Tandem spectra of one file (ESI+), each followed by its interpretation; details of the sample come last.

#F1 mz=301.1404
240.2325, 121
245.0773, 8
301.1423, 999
Ion formula probably C16H22NaO4+. A better scan would help confirm this. Eluted at 18.0 min.

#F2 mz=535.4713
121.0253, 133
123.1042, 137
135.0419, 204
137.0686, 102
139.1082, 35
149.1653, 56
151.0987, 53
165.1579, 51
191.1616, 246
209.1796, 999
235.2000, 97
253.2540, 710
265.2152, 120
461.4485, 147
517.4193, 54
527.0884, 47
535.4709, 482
Composition C34H63O4+; not identified further. A better scan would help confirm this. Some main peaks are unassigned, so the spectrum may be mixed. Eluted at 18.1 min.

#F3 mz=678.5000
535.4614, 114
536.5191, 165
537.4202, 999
Likely inorganic or metal-containing ion. A better scan would help confirm this. Confidence 0.78. Eluted at 18.1 min.

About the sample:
Source: Homo sapiens
MS platform: LTQ Velos ETD
Material: blood plasma
Method: LC-MS/MS lipidomics, positive mode
Clinical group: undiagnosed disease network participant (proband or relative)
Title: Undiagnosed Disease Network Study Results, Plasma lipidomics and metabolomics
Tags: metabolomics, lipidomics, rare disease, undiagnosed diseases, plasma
